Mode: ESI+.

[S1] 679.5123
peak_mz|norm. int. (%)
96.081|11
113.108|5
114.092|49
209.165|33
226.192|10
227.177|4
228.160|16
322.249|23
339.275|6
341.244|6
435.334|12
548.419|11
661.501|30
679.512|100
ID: Ion formula probably C36H67N6O6+. This scan alone may not settle the call. tR 3.5 min.
Peak formulas, by exact mass: 679.512 C36H67N6O6+ (precursor) | 661.501 C36H65N6O5+ (loss of H2O) | 548.419 C30H54N5O4+ (loss of C6H13NO2) | 435.334 C24H43N4O3+ | 339.275 C18H35N4O2+ | 322.249 C18H32N3O2+ | 228.160 C12H22NO3+ | 227.177 C12H23N2O2+ | 226.192 C12H24N3O+ | 209.165 C12H21N2O+ | 114.092 C6H12NO+ | 113.108 C6H13N2+ | 96.081 C6H10N+

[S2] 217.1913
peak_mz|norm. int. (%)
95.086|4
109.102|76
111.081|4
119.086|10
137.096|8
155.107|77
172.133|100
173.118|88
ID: The ion at 109.102 would be the monomer if this is a proton-bound dimer. Precursor loses C2H7N to 172.133. Low-mass fragments fit 109.102 C8H13+. tR 3.3 min.

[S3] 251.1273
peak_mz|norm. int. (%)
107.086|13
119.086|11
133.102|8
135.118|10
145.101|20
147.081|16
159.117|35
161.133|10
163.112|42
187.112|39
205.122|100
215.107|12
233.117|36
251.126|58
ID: Precursor loses H2O to 233.117, 2 H2O to 215.107, CH2O2 to 205.122, CH2O2 + H2O to 187.112. Low-mass fragments fit 161.133 C12H17+, 159.117 C12H15+, 145.101 C11H13+, 135.118 C10H15+, 133.102 C10H13+, 119.086 C9H11+, 107.086 C8H11+. tR 3.7 min.

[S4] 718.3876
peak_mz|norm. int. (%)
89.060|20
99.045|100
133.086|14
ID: Low-mass fragments fit 99.045 C5H7O2+, 89.060 C4H9O2+. Possible markers: 89.060 (polyethylene glycol unit). tR 4.3 min.

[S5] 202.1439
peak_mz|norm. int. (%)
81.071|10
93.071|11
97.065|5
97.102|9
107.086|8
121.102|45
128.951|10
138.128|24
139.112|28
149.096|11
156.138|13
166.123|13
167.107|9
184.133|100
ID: [M+H]+ of C10H19NO3; best candidate, uncertain: 10-amino-10-oxodecanoic acid, NC(=O)CCCCCCCCC(=O)O. tR 3.5 min.
Candidates for C10H19NO3 [M+H]+, with the chance of each: 10-amino-10-oxodecanoic acid, NC(=O)CCCCCCCCC(=O)O: 62% | 8-amino-3,6-dimethyl-8-oxooctanoic acid, CC(CCC(C)CC(=O)O)CC(N)=O: 8% | not listed: 30%
Peak formulas, by exact mass: 184.133 C10H18NO2+ (loss of H2O) | 167.107 C10H15O2+ (loss of H2O + NH3) | 166.123 C10H16NO+ (loss of 2 H2O) | 156.138 C9H18NO+ (loss of CH2O2) | 149.096 C10H13O+ (loss of 2 H2O + NH3) | 139.112 C9H15O+ (loss of CH5NO2) | 138.128 C9H16N+ (loss of CH2O2 + H2O) | 121.102 C9H13+ (loss of CH7NO3) | 107.086 C8H11+ (loss of C2H9NO3) | 97.102 C7H13+ (loss of C3H7NO3) | 97.065 C6H9O+ (loss of C4H11NO2) | 93.071 C7H9+ (loss of C3H11NO3) | 81.071 C6H9+ (loss of C4H11NO3)

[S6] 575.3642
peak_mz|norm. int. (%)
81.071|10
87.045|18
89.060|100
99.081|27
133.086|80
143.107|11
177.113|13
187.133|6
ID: C26H55O13+; most likely C26H54O13 as [M+H]+. No structure assigned. tR 3.6 min.
Candidates for C26H54O13 [M+H]+, with the chance of each: CCC(CO)(COCCOCCOCCOCCOCCO)COCCOCCOCCOCCOCCO (in silico): 11% | not listed: 89%
Peak formulas, by exact mass: 187.133 C10H19O3+ | 177.113 C8H17O4+ | 143.107 C8H15O2+ | 133.086 C6H13O3+ | 99.081 C6H11O+ | 89.060 C4H9O2+ | 87.045 C4H7O2+ | 81.071 C6H9+

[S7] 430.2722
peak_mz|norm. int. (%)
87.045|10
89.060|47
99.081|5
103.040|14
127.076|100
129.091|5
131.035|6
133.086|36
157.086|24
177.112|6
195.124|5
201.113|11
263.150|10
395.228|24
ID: Low-mass fragments fit 103.040 C4H7O3+, 89.060 C4H9O2+, 87.045 C4H7O2+. Possible markers: 89.060 (polyethylene glycol unit). Ranked ion formulas (unconfirmed): C22H41NO5P+ 0.12. tR 3.3 min.

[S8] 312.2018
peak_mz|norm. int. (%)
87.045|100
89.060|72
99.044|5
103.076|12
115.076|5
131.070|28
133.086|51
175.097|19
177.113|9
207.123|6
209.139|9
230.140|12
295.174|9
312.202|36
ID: C13H30NO7+; most likely C13H26O7 as [M+NH4]+. No structure assigned. tR 3.1 min.
Candidates for C13H26O7 [M+NH4]+, with the chance of each: COCCOCCOCCOCCOCCC(=O)OC: 29% | OCCOCCOCCOCCOCCOCC1CO1: 4% | COCCOCCOCCOCCOCCOCC=O: 4% | not listed: 63%
Peak formulas, by exact mass: 312.202 C13H30NO7+ (precursor) | 230.140 C11H20NO4+ (loss of C2H10O3) | 209.139 C9H21O5+ (loss of C4H9NO2) | 207.123 C9H19O5+ (loss of C4H11NO2) | 177.113 C8H17O4+ (loss of C5H13NO3) | 133.086 C6H13O3+ (loss of C7H17NO4) | 131.070 C6H11O3+ (loss of C7H19NO4) | 115.076 C6H11O2+ (loss of C7H19NO5) | 103.076 C5H11O2+ | 99.044 C5H7O2+ | 89.060 C4H9O2+ | 87.045 C4H7O2+

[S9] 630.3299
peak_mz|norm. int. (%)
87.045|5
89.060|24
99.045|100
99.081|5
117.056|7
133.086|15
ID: Low-mass fragments fit 117.056 C5H9O3+, 99.045 C5H7O2+, 89.060 C4H9O2+. Possible markers: 89.060 (polyethylene glycol unit). Ranked ion formulas (unconfirmed): C34H48NO10+ 0.23; C31H52NO10S+ 0.15. tR 4.2 min.

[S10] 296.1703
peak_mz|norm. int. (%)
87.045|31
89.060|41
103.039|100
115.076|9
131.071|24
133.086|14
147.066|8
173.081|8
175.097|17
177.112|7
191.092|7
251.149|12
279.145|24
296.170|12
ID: [M+NH4]+ of C12H22O7; best candidate, uncertain: 1,4,7,10,13,16-hexaoxacyclooctadecan-2-one, O=C1COCCOCCOCCOCCOCCO1. tR 3.0 min.
Candidates for C12H22O7 [M+NH4]+, with the chance of each: 1,4,7,10,13,16-hexaoxacyclooctadecan-2-one, O=C1COCCOCCOCCOCCOCCO1: 65% | not listed: 35%
Peak formulas, by exact mass: 296.170 C12H26NO7+ (precursor) | 279.145 C12H23O7+ (loss of NH3) | 251.149 C11H23O6+ (loss of CH3NO) | 191.092 C8H15O5+ (loss of C4H11NO2) | 175.097 C8H15O4+ (loss of C4H11NO3) | 147.066 C6H11O4+ (loss of C6H15NO3) | 133.086 C6H13O3+ (loss of C6H13NO4) | 131.071 C6H11O3+ (loss of C6H15NO4) | 115.076 C6H11O2+ (loss of C6H15NO5) | 103.039 C4H7O3+ (loss of C8H19NO4) | 89.060 C4H9O2+ | 87.045 C4H7O2+

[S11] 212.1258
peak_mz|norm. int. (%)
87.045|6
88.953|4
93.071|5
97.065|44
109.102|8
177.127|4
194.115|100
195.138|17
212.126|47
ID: Ion formula probably C9H19NNaO3+. This scan alone may not settle the call. tR 3.3 min.
Peak formulas, by exact mass: 212.126 C9H19NNaO3+ (precursor) | 194.115 C9H17NNaO2+ (loss of H2O) | 109.102 C8H13+ (loss of CH6NNaO3) | 97.065 C6H9O+ (loss of C3H10NNaO2) | 93.071 C7H9+ (loss of C2H10NNaO3) | 87.045 C4H7O2+ (loss of C5H12NNaO)

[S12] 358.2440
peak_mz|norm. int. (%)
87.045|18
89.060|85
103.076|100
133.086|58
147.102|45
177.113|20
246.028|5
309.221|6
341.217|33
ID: [M+NH4]+ of C15H32O8, probably COCCOCCOCCOCCOCCOCCOCCO. tR 3.1 min.
Candidates for C15H32O8 [M+NH4]+, with the chance of each: COCCOCCOCCOCCOCCOCCOCCO: 76% | not listed: 24%
Peak formulas, by exact mass: 341.217 C15H33O8+ (loss of NH3) | 177.113 C8H17O4+ (loss of C7H19NO4) | 147.102 C7H15O3+ from *CCOCCOCCOC | 133.086 C6H13O3+ | 103.076 C5H11O2+ from *CCOCCOC | 89.060 C4H9O2+ | 87.045 C4H7O2+

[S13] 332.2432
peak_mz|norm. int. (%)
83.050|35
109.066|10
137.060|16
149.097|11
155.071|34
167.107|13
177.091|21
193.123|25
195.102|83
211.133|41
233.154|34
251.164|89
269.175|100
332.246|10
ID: C17H34NO5+; most likely C17H30O5 as [M+NH4]+. No structure assigned. tR 3.5 min.
Peak formulas, by exact mass: 332.246 C17H34NO5+ (precursor) | 269.175 C15H25O4+ (loss of C2H9NO) | 251.164 C15H23O3+ (loss of C2H11NO2) | 233.154 C15H21O2+ (loss of C2H13NO3) | 177.091 C11H13O2+ (loss of C6H21NO3) | 167.107 C10H15O2+ (loss of C7H19NO3) | 155.071 C8H11O3+ (loss of C9H23NO2) | 149.097 C10H13O+ (loss of C7H21NO4) | 137.060 C8H9O2+ (loss of C9H25NO3) | 109.066 C7H9O+ | 83.050 C5H7O+

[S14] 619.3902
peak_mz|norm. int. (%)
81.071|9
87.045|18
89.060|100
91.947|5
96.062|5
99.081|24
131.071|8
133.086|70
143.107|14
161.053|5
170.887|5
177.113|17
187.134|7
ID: Ion formula probably C28H59O14+. tR 3.6 min.
Peak formulas, by exact mass: 187.134 C10H19O3+ | 177.113 C8H17O4+ | 143.107 C8H15O2+ | 133.086 C6H13O3+ | 131.071 C6H11O3+ | 99.081 C6H11O+ | 89.060 C4H9O2+ | 87.045 C4H7O2+ | 81.071 C6H9+

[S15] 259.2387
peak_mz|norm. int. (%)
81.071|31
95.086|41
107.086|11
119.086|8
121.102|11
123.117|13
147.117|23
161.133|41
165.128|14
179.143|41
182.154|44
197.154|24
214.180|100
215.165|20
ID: Low-mass fragments fit 123.117 C9H15+, 95.086 C7H11+, 81.071 C6H9+. Ranked ion formulas (unconfirmed): C14H31N2O2+ 0.09. tR 4.4 min.

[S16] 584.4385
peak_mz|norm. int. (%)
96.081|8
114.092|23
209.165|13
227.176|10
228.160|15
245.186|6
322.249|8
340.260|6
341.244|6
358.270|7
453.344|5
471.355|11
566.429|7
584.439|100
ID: [M+H]+ of C30H57N5O6, probably NCCCCCC(=O)NCCCCCC(=O)NCCCCCC(=O)NCCCCCC(=O)NCCCCCC(=O)O. tR 3.0 min.
Candidates for C30H57N5O6 [M+H]+, with the chance of each: NCCCCCC(=O)NCCCCCC(=O)NCCCCCC(=O)NCCCCCC(=O)NCCCCCC(=O)O: 80% | not listed: 20%
Peak formulas, by exact mass: 584.439 C30H58N5O6+ (precursor) | 566.429 C30H56N5O5+ (loss of H2O) | 471.355 C24H47N4O5+ from *NCCCCCC(=O)NCCCCCC(=O)NCCCCCC(=O)NCCCCCC(=O)O | 453.344 C24H45N4O4+ from *C(=O)CCCCCNC(=O)CCCCCNC(=O)CCCCCNC(=O)CCCCCN | 358.270 C18H36N3O4+ from *NCCCCCC(=O)NCCCCCC(=O)NCCCCCC(=O)O | 340.260 C18H34N3O3+ from *C(=O)CCCCCNC(=O)CCCCCNC(=O)CCCCCN | 322.249 C18H32N3O2+ | 245.186 C12H25N2O3+ from *NCCCCCC(=O)NCCCCCC(=O)O | 228.160 C12H22NO3+ from *CCCCCC(=O)NCCCCCC(=O)O | 227.176 C12H23N2O2+ from *C(=O)CCCCCNC(=O)CCCCCN | 209.165 C12H21N2O+ | 114.092 C6H12NO+ from *C(=O)CCCCCN | 96.081 C6H10N+

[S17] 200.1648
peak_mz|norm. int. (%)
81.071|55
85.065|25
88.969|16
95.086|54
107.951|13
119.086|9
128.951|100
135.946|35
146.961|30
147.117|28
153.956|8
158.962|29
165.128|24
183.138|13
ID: Ion formula C11H22NO2+; adduct and structure open. Some main peaks are unassigned, so the spectrum may be mixed. tR 4.5 min.

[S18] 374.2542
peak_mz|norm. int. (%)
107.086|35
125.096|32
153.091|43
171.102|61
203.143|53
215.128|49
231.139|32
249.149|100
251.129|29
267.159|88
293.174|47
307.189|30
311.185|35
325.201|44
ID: Reads as calcium adduct ion (CaC14H39N4O3Na+). tR 3.8 min.

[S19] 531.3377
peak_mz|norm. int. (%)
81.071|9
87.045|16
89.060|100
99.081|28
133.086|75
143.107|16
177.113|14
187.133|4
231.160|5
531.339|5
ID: C24H51O12+; most likely C24H50O12 as [M+H]+. No structure assigned. tR 3.5 min.
Candidates for C24H50O12 [M+H]+, with the chance of each: CCC(COCCOCCOCCO)(COCCOCCOCCO)COCCOCCOCCO: 12% | OCCOCCOCCOCCOCCOCCCCC(O)COCCOCCOCCOCCO (in silico): 5% | not listed: 83%
Peak formulas, by exact mass: 531.339 C24H51O12+ (precursor) | 231.160 C12H23O4+ | 187.133 C10H19O3+ | 177.113 C8H17O4+ | 143.107 C8H15O2+ | 133.086 C6H13O3+ | 99.081 C6H11O+ | 89.060 C4H9O2+ | 87.045 C4H7O2+ | 81.071 C6H9+

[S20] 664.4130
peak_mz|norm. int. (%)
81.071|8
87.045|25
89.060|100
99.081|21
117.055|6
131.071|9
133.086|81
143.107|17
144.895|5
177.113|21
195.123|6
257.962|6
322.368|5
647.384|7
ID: C29H62NO15+; most likely C29H58O15 as [M+NH4]+. No structure assigned. tR 3.9 min.
Peak formulas, by exact mass: 195.123 C8H19O5+ | 177.113 C8H17O4+ | 143.107 C8H15O2+ | 133.086 C6H13O3+ | 131.071 C6H11O3+ | 117.055 C5H9O3+ | 99.081 C6H11O+ | 89.060 C4H9O2+ | 87.045 C4H7O2+ | 81.071 C6H9+

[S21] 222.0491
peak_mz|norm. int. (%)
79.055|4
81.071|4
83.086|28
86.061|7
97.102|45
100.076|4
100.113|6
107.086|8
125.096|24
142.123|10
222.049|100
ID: [M+H]+ of C8H16BrNO; best candidate, uncertain: 8-bromooctanamide, NC(=O)CCCCCCCBr. tR 4.3 min.
Candidates for C8H16BrNO [M+H]+, with the chance of each: 8-bromooctanamide, NC(=O)CCCCCCCBr: 51% | not listed: 49%
Peak formulas, by exact mass: 222.049 C8H17BrNO+ (precursor) | 142.123 C8H16NO+ (loss of HBr) | 107.086 C8H11+ (loss of H6BrNO) | 100.113 C6H14N+ (loss of C2H3BrO) | 100.076 C5H10NO+ (loss of C3H7Br) | 97.102 C7H13+ (loss of CH4BrNO) | 86.061 C4H8NO+ (loss of C4H9Br) | 83.086 C6H11+ (loss of C2H6BrNO) | 81.071 C6H9+ (loss of C2H8BrNO) | 79.055 C6H7+ (loss of C2H10BrNO)

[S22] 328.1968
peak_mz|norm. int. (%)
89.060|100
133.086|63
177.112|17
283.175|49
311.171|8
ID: [M+NH4]+ of C13H26O8, probably O=COCCOCCOCCOCCOCCOCCO. tR 3.0 min.
Candidates for C13H26O8 [M+NH4]+, with the chance of each: O=COCCOCCOCCOCCOCCOCCO: 74% | not listed: 26%
Peak formulas, by exact mass: 311.171 C13H27O8+ (loss of NH3) | 283.175 C12H27O7+ (loss of CH3NO) | 177.112 C8H17O4+ from *CCOCCOCCOCCO | 133.086 C6H13O3+ from *CCOCCOCCO | 89.060 C4H9O2+ from *CCOCCO

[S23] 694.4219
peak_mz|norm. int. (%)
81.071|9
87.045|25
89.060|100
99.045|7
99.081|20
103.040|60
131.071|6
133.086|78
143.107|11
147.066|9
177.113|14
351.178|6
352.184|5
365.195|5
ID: C30H64NO16+; most likely C30H60O16 as [M+NH4]+. No structure assigned. tR 3.7 min.
Peak formulas, by exact mass: 351.178 C26H23O+ | 177.113 C8H17O4+ | 147.066 C6H11O4+ | 143.107 C8H15O2+ | 133.086 C6H13O3+ | 131.071 C6H11O3+ | 103.040 C4H7O3+ | 99.081 C6H11O+ | 99.045 C5H7O2+ | 89.060 C4H9O2+ | 87.045 C4H7O2+ | 81.071 C6H9+

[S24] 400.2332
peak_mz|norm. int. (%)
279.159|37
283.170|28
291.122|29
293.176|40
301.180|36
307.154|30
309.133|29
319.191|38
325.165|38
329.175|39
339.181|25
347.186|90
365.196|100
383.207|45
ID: C20H34NO7+; most likely C20H30O7 as [M+NH4]+. No structure assigned. This scan alone may not settle the call. tR 4.0 min.
Peak formulas, by exact mass: 383.207 C20H31O7+ (loss of NH3) | 365.196 C20H29O6+ (loss of H2O + NH3) | 347.186 C20H27O5+ (loss of 2 H2O + NH3) | 339.181 C18H27O6+ (loss of C2H7NO) | 329.175 C20H25O4+ (loss of H9NO3) | 325.165 C17H25O6+ (loss of C3H9NO) | 319.191 C19H27O4+ (loss of CH7NO3) | 307.154 C17H23O5+ (loss of C3H11NO2) | 301.180 C19H25O3+ (loss of CH9NO4) | 293.176 C17H25O4+ (loss of C3H9NO3) | 283.170 C19H23O2+ (loss of CH11NO5) | 279.159 C16H23O4+ (loss of C4H11NO3)

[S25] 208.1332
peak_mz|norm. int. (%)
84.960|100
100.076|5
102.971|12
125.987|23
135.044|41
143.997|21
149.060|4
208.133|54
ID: Ion formula C12H18NO2+; adduct and structure open. Some main peaks are unassigned, so the spectrum may be mixed. tR 4.5 min.

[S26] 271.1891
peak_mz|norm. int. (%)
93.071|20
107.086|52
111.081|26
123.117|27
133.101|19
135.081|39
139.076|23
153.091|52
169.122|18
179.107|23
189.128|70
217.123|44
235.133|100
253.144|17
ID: Ion formula C15H27O4+; adduct and structure open. May be an in-source fragment. tR 3.4 min.
Peak formulas, by exact mass: 189.128 C13H17O+ (loss of C2H10O3) | 169.122 C10H17O2+ (loss of C5H10O2) | 153.091 C9H13O2+ (loss of C6H14O2) | 139.076 C8H11O2+ (loss of C7H16O2) | 135.081 C9H11O+ (loss of C6H16O3) | 133.101 C10H13+ (loss of C5H14O4) | 123.117 C9H15+ (loss of C6H12O4) | 111.081 C7H11O+ (loss of C8H16O3) | 107.086 C8H11+ (loss of C7H16O4) | 93.071 C7H9+ (loss of C8H18O4)

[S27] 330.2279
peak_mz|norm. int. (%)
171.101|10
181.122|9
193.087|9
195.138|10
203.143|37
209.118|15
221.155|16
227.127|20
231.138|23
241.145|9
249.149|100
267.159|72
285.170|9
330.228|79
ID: [M+NH4]+ of C17H28O5; best candidate, uncertain: Arteether, CCOC1OC2OC3(C)CCC4C(C)CCC(C1C)C24OO3. tR 3.8 min.
Candidates for C17H28O5 [M+NH4]+, with the chance of each: Arteether, CCOC1OC2OC3(C)CCC4C(C)CCC(C1C)C24OO3: 63% | ethyl 4,5-dioxo-2,3-dipentyloxolane-2-carboxylate, CCCCCC1C(=O)C(=O)OC1(CCCCC)C(=O)OCC: 5% | CCOC1CC2C(C)CCC3C(C)COC4OC1(C)OOC432: 4% | not listed: 28%
Peak formulas, by exact mass: 330.228 C17H32NO5+ (precursor) | 285.170 C15H25O5+ (loss of C2H7N) | 267.159 C15H23O4+ (loss of C2H9NO) | 249.149 C15H21O3+ (loss of C2H11NO2) | 241.145 C13H21O4+ (loss of C4H11NO) | 231.138 C15H19O2+ (loss of C2H13NO3) | 221.155 C14H21O2+ (loss of C3H11NO3) | 203.143 C14H19O+ (loss of C3H13NO4) | 181.122 C11H17O2+ (loss of C6H15NO3) | 171.101 C9H15O3+ (loss of C8H17NO2)

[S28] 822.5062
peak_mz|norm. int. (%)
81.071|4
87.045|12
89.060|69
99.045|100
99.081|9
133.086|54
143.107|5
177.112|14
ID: C37H76NO18+; most likely C37H72O18 as [M+NH4]+. No structure assigned. tR 4.2 min.
Peak formulas, by exact mass: 177.112 C8H17O4+ | 143.107 C8H15O2+ | 133.086 C6H13O3+ | 99.081 C6H11O+ | 99.045 C5H7O2+ | 89.060 C4H9O2+ | 87.045 C4H7O2+ | 81.071 C6H9+

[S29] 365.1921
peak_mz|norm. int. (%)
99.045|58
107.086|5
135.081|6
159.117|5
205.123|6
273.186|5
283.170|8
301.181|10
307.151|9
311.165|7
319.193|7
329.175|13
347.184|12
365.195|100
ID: C18H30NaO6+; most likely C18H30O6 as [M+Na]+. No structure assigned. This scan alone may not settle the call. tR 3.9 min.
Peak formulas, by exact mass: 365.195 C18H30NaO6+ (precursor) | 347.184 C18H28NaO5+ (loss of H2O) | 307.151 C15H24NaO5+ (loss of C3H6O) | 273.186 C18H25O2+ (loss of H5NaO4) | 205.123 C13H17O2+ (loss of C5H13NaO4) | 159.117 C12H15+ | 135.081 C9H11O+ | 107.086 C8H11+ | 99.045 C5H7O2+

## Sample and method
Acquired on: Q Exactive
Run type: blank
Method: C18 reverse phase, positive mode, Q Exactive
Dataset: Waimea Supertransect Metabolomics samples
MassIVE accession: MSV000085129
